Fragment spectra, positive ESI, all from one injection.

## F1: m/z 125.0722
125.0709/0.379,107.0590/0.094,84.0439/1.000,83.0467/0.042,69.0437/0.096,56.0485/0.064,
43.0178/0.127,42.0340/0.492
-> Low-mass fragments fit 43.0178 C2H3O+, 42.0340 C2H4N+. Retention time: 6362 s.

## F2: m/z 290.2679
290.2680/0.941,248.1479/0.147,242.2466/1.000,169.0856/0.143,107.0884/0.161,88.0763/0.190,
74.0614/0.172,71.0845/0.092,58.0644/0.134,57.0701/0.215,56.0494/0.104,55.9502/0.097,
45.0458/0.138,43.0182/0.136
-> Ion C16H36NO3+, likely [M+H]+ of C16H35NO3; structure open. Retention time: 6370 s.
Peaks:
43.0182: C2H3O+
56.0494: C3H6N+
57.0701: C4H9+
58.0644: C3H8N+
71.0845: C5H11+
88.0763: C4H10NO+
242.2466: C15H32NO+ (loss of CH4O2)
290.2680: C16H36NO3+ precursor

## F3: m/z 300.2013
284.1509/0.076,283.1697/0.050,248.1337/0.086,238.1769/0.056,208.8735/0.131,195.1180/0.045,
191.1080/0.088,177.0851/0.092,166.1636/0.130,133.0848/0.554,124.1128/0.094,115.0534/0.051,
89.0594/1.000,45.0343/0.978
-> Likely Hexaethylene glycol, OCCOCCOCCOCCOCCOCCO (C12H26O7, [M+NH4]+). Retention time: 6376 s.
Peaks:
45.0343: C2H5O+
89.0594: C4H9O2+ (piece *CCOCCO)
115.0534: C9H7+
133.0848: C6H13O3+ (piece *CCOCCOCCO)
Structure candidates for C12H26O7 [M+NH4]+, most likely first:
Hexaethylene glycol, OCCOCCOCCOCCOCCOCCO 88%
not listed 12%

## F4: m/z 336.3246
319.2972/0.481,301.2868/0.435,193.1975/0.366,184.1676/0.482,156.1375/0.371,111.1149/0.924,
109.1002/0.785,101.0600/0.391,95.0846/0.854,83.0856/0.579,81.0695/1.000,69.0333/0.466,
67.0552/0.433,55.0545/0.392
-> A weak lead: FA 22:2 amide, C22H41NO, [M+H]+. Retention time: 6384 s.
Peaks:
55.0545: C4H7+
67.0552: C5H7+
69.0333: C4H5O+
81.0695: C6H9+
83.0856: C6H11+
95.0846: C7H11+
109.1002: C8H13+
156.1375: C9H18NO+
301.2868: C22H37+ (loss of H2O + NH3)
319.2972: C22H39O+ (loss of NH3)

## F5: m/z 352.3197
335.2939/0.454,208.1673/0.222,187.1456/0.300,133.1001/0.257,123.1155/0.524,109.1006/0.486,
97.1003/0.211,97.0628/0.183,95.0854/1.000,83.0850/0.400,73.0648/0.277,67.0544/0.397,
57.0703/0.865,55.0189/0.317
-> Best ion formula, uncertain: C22H42NO2+. Retention time: 6384 s.
Peaks:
55.0189: C3H3O+
57.0703: C4H9+
67.0544: C5H7+
73.0648: C4H9O+
83.0850: C6H11+
95.0854: C7H11+
97.1003: C7H13+
109.1006: C8H13+
123.1155: C9H15+
133.1001: C10H13+
335.2939: C22H39O2+ (loss of NH3)

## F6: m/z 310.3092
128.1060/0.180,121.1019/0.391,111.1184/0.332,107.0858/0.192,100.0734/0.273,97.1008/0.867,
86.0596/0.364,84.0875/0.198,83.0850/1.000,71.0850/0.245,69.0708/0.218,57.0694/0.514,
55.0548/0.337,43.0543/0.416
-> A weak lead: FA 20:1 amide, C20H39NO, [M+H]+. Retention time: 6385 s.
Peaks:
43.0543: C3H7+
55.0548: C4H7+
57.0694: C4H9+
69.0708: C5H9+
71.0850: C5H11+
83.0850: C6H11+
86.0596: C4H8NO+
97.1008: C7H13+
107.0858: C8H11+
121.1019: C9H13+
128.1060: C7H14NO+

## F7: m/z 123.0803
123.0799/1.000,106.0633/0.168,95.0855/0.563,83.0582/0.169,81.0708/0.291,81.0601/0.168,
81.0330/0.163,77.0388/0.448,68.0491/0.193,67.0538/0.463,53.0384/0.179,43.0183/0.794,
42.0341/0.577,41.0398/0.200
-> Ion C8H11O+, likely [M+H]+ of C8H10O; structure open. Retention time: 6386 s.
Peaks:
41.0398: C3H5+ (loss of C5H6O)
43.0183: C2H3O+ (loss of C6H8)
53.0384: C4H5+ (loss of C4H6O)
67.0538: C5H7+ (loss of C3H4O)
77.0388: C6H5+ (loss of C2H6O)
81.0330: C5H5O+ (loss of C3H6)
81.0708: C6H9+ (loss of C2H2O)
95.0855: C7H11+ (loss of CO)
123.0799: C8H11O+ precursor

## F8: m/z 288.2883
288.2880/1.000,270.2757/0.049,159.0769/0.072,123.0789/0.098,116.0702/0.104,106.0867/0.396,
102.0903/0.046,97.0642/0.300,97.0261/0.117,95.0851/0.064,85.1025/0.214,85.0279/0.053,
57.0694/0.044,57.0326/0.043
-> Composition C17H38NO2+; not identified further. Retention time: 6390 s.
Peaks:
57.0326: C3H5O+
57.0694: C4H9+
95.0851: C7H11+
97.0642: C6H9O+
102.0903: C5H12NO+
106.0867: C4H12NO2+
288.2880: C17H38NO2+ precursor
Structure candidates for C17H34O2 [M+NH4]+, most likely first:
Methyl hexadecanoate, CCCCCCCCCCCCCCCC(=O)OC 30%
FA 17:0, CCCCCCCCCCCCCCCCC(=O)O 12%
not listed 58%

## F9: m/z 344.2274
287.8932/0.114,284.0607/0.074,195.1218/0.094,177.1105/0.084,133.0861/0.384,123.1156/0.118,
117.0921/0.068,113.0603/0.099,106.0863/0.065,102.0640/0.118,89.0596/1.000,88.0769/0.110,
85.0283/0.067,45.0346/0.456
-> [M+NH4]+ of C14H30O8; probably heptaethylene glycol, OCCOCCOCCOCCOCCOCCOCCO or a near isomer. Likely class: Organooxygen compounds. Retention time: 6392 s.
Peaks:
45.0346: C2H5O+
85.0283: C4H5O2+
89.0596: C4H9O2+
113.0603: C6H9O2+
117.0921: C6H13O2+
123.1156: C9H15+
133.0861: C6H13O3+
195.1218: C8H19O5+
Structure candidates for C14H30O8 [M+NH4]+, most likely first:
heptaethylene glycol, OCCOCCOCCOCCOCCOCCOCCO 49%
not listed 51%

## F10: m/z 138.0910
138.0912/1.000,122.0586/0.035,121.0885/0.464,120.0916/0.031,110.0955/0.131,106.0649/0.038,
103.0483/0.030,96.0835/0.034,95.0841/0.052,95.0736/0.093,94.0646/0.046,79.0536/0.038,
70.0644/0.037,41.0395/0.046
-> Ion C8H12NO+, likely [M+H]+ of C8H11NO; structure open. Retention time: 6401 s.
Peaks:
41.0395: C3H5+ (loss of C5H7NO)
70.0644: C4H8N+ (loss of C4H4O)
79.0536: C6H7+ (loss of C2H5NO)
94.0646: C6H8N+ (loss of C2H4O)
106.0649: C7H8N+ (loss of CH4O)
110.0955: C7H12N+ (loss of CO)
138.0912: C8H12NO+ precursor
Structure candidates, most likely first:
2,4,6-Trimethylpyridine 1-oxide, Cc1cc(C)[n+]([O-])c(C)c1 as [M+H]+ 25%
1-hydroxy-2,4,5-trimethylpyridin-1-ium, Cc1cc(C)[n+](O)cc1C as [M]+ 13%
1-hydroxy-2,3,6-trimethylpyridin-1-ium, Cc1ccc(C)[n+](O)c1C as [M]+ 9%
1-hydroxy-2,3,4-trimethylpyridin-1-ium, Cc1cc[n+](O)c(C)c1C as [M]+ 7%
2,3,5-trimethyl-1-oxidopyridin-1-ium, Cc1cc(C)c(C)[n+]([O-])c1 as [M+H]+ 4%
not listed 42%

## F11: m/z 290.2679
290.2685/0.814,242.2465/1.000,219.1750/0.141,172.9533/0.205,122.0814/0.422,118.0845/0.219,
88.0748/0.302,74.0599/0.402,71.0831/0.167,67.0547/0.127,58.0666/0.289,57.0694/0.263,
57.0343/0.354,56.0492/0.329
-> Tentatively N,N-bis(2-hydroxyethyl)dodecan-1-amine oxide, CCCCCCCCCCCC[N+]([O-])(CCO)CCO or a related isomer (C16H35NO3, [M+H]+). Retention time: 6404 s.
Peaks:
56.0492: C3H6N+
57.0343: C3H5O+
57.0694: C4H9+
67.0547: C5H7+
74.0599: C3H8NO+
88.0748: C4H10NO+
122.0814: C4H12NO3+
242.2465: C15H32NO+ (loss of CH4O2)
290.2685: C16H36NO3+ precursor
Structure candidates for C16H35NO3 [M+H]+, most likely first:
N,N-bis(2-hydroxyethyl)dodecan-1-amine oxide, CCCCCCCCCCCC[N+]([O-])(CCO)CCO 29%
not listed 71%

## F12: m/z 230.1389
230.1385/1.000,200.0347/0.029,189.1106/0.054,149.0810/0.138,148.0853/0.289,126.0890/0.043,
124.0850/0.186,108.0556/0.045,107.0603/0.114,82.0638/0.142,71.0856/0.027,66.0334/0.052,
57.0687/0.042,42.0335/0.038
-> Composition C12H16N5+; not identified further. Likely class: Diazines. Retention time: 6405 s.
Peaks:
42.0335: C2H4N+
57.0687: C4H9+
66.0334: C4H4N+
71.0856: C5H11+
82.0638: C5H8N+
107.0603: C6H7N2+
108.0556: C5H6N3+
149.0810: C7H9N4+ (loss of C5H7N)
230.1385: C12H16N5+ precursor

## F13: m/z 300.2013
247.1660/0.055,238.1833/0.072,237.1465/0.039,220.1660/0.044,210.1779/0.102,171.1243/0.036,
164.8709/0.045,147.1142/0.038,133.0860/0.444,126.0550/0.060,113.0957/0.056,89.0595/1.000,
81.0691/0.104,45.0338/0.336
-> Likely Hexaethylene glycol, OCCOCCOCCOCCOCCOCCO (C12H26O7, [M+NH4]+). Retention time: 6411 s.
Peaks:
45.0338: C2H5O+
81.0691: C6H9+
89.0595: C4H9O2+ (piece *CCOCCO)
113.0957: C7H13O+
133.0860: C6H13O3+ (piece *CCOCCOCCO)
Structure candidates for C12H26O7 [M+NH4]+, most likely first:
Hexaethylene glycol, OCCOCCOCCOCCOCCOCCO 87%
not listed 13%

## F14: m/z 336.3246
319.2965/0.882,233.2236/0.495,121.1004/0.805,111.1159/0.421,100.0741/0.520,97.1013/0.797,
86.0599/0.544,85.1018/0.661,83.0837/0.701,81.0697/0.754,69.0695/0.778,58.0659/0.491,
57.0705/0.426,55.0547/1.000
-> A weak lead: FA 22:2 amide, C22H41NO, [M+H]+. Retention time: 6417 s.

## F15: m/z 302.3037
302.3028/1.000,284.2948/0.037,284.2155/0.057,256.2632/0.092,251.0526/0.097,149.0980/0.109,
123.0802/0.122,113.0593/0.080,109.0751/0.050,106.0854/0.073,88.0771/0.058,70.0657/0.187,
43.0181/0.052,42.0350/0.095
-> Ion C18H40NO2+, likely [M+H]+ of C18H39NO2; structure open. Retention time: 6419 s.

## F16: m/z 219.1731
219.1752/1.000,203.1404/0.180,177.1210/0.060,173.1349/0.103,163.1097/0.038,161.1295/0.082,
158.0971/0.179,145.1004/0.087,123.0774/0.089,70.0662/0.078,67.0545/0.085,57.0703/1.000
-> Ion C15H23O+, likely [M+H]+ of C15H22O; structure open. A better scan would help confirm this. Retention time: 6423 s.
Peaks:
57.0703: C4H9+
67.0545: C5H7+
145.1004: C11H13+ (loss of C4H10O)
219.1752: C15H23O+ precursor
Structure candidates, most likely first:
3,5-Di-tert-butylbenzaldehyde, CC(C)(C)c1cc(C=O)cc(C(C)(C)C)c1 as [M+H]+ 28%
3,5-Di-tert-butyl-4-hydroxybenzyl alcohol, CC(C)(C)c1cc(CO)cc(C(C)(C)C)c1O as [M+H-H2O]+ 6%
not listed 66%

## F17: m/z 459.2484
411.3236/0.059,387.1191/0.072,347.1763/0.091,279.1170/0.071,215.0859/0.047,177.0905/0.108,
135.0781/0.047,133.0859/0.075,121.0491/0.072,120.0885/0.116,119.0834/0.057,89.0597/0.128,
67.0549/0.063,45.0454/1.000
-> Best ion formula, uncertain: C26H31N6O2+. This spectrum alone may not be enough to confirm it. Retention time: 6428 s.
Peaks:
67.0549: C5H7+
177.0905: C11H13O2+
215.0859: C17H11+
279.1170: C22H15+
347.1763: C22H23N2O2+

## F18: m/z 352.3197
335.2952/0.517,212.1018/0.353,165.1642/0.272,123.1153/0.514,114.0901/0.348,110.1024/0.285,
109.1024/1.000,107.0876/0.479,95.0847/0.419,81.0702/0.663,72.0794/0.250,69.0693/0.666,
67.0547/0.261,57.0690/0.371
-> Best ion formula, uncertain: C22H42NO2+. Retention time: 6429 s.
Peaks:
57.0690: C4H9+
67.0547: C5H7+
69.0693: C5H9+
81.0702: C6H9+
95.0847: C7H11+
109.1024: C8H13+
114.0901: C6H12NO+
165.1642: C12H21+
335.2952: C22H39O2+ (loss of NH3)

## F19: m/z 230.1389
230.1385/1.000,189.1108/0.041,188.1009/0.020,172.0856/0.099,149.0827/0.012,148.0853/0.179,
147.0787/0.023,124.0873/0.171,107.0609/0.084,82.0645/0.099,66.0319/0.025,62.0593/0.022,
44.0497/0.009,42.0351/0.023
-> Composition C12H16N5+; not identified further. Retention time: 6439 s.
Peaks:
44.0497: C2H6N+
82.0645: C5H8N+
107.0609: C6H7N2+
124.0873: C6H10N3+
149.0827: C7H9N4+ (loss of C5H7N)
172.0856: C10H10N3+ (loss of C2H6N2)
230.1385: C12H16N5+ precursor

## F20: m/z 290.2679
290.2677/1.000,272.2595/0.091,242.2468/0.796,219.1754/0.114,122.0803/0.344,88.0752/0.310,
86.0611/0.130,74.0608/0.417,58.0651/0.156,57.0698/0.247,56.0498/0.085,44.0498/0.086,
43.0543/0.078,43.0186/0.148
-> Tentatively N,N-bis(2-hydroxyethyl)dodecan-1-amine oxide, CCCCCCCCCCCC[N+]([O-])(CCO)CCO or a related isomer (C16H35NO3, [M+H]+). Retention time: 6442 s.
Peaks:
43.0186: C2H3O+
43.0543: C3H7+
44.0498: C2H6N+
56.0498: C3H6N+
57.0698: C4H9+
58.0651: C3H8N+
74.0608: C3H8NO+
86.0611: C4H8NO+
88.0752: C4H10NO+
122.0803: C4H12NO3+
242.2468: C15H32NO+ (loss of CH4O2)
272.2595: C16H34NO2+ (loss of H2O)
290.2677: C16H36NO3+ precursor
Structure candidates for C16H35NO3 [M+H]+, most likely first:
N,N-bis(2-hydroxyethyl)dodecan-1-amine oxide, CCCCCCCCCCCC[N+]([O-])(CCO)CCO 52%
not listed 48%

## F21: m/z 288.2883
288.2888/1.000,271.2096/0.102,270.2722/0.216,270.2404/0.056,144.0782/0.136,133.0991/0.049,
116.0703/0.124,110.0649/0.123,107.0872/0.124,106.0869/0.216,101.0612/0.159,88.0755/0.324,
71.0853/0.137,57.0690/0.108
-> Composition C17H38NO2+; not identified further. Retention time: 6444 s.

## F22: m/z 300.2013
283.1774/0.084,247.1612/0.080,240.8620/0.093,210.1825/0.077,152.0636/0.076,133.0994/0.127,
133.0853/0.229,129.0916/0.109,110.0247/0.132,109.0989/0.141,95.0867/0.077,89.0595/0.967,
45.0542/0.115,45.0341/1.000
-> Likely Hexaethylene glycol, OCCOCCOCCOCCOCCOCCO (C12H26O7, [M+NH4]+). Retention time: 6446 s.
Peaks:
45.0341: C2H5O+
89.0595: C4H9O2+ (piece *CCOCCO)
95.0867: C7H11+
129.0916: C7H13O2+
133.0853: C6H13O3+ (piece *CCOCCOCCO)
Structure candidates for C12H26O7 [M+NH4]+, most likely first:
Hexaethylene glycol, OCCOCCOCCOCCOCCOCCO 86%
not listed 14%

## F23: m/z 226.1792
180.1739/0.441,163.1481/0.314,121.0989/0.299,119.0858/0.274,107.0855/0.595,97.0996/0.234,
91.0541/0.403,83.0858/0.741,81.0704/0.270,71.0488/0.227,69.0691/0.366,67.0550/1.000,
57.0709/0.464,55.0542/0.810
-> Ion C13H24NO2+, likely [M+H]+ of C13H23NO2; structure open. Retention time: 6448 s.
Peaks:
55.0542: C4H7+
57.0709: C4H9+
67.0550: C5H7+
69.0691: C5H9+
71.0488: C4H7O+
81.0704: C6H9+
83.0858: C6H11+
91.0541: C7H7+
107.0855: C8H11+
119.0858: C9H11+
163.1481: C12H19+ (loss of CH5NO2)
180.1739: C12H22N+ (loss of CH2O2)

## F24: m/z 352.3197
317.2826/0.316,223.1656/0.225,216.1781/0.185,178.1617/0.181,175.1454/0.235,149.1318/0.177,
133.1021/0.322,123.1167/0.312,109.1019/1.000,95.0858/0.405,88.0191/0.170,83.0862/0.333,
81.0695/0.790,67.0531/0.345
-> A weak lead: FA 22:3, C22H38O2, [M+NH4]+. Retention time: 6450 s.
Peaks:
67.0531: C5H7+
81.0695: C6H9+
83.0862: C6H11+
95.0858: C7H11+
109.1019: C8H13+
123.1167: C9H15+
133.1021: C10H13+
149.1318: C11H17+
317.2826: C22H37O+ (loss of H2O + NH3)

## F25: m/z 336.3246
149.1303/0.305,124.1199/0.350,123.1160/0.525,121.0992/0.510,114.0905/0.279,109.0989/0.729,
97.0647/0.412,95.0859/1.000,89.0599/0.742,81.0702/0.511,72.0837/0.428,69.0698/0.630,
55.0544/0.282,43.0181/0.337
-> Best ion formula, uncertain: C22H42NO+. Retention time: 6452 s.

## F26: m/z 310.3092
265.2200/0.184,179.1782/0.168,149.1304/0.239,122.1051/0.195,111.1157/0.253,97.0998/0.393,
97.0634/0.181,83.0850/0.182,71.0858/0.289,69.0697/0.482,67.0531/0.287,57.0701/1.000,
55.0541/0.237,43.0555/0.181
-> Composition C20H40NO+; not identified further. Retention time: 6454 s.
Peaks:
55.0541: C4H7+
57.0701: C4H9+
67.0531: C5H7+
69.0697: C5H9+
71.0858: C5H11+
83.0850: C6H11+
97.0634: C6H9O+
97.0998: C7H13+
111.1157: C8H15+
179.1782: C13H23+

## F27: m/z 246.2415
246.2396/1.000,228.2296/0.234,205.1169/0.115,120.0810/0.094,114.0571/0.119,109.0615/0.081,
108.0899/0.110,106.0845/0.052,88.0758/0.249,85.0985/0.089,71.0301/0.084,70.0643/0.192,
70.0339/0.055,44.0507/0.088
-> Low-mass fragments fit 88.0758 C4H10NO+, 44.0507 C2H6N+. Retention time: 6455 s.

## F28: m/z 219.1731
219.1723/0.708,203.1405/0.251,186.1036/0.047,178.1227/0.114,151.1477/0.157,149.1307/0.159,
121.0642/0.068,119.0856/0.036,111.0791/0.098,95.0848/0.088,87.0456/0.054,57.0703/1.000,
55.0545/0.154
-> Ion C15H23O+, likely [M+H]+ of C15H22O; structure open. Retention time: 6459 s.
Peaks:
55.0545: C4H7+
57.0703: C4H9+
95.0848: C7H11+
111.0791: C7H11O+
121.0642: C8H9O+ (loss of C7H14)
151.1477: C11H19+ (loss of C4H4O)
219.1723: C15H23O+ precursor

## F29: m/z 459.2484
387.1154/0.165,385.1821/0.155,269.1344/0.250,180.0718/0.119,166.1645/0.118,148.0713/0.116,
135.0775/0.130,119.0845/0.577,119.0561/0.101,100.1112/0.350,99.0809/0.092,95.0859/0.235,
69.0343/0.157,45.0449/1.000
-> Low-mass fragments fit 100.1112 C6H14N+, 95.0859 C7H11+, 69.0343 C4H5O+. Retention time: 6465 s.

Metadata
Organism: Homo sapiens
MS platform: 6545 Q-TOF LC/MS
Study: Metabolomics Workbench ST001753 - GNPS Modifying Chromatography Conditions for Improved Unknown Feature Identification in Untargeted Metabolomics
Keywords: GNPS
Repository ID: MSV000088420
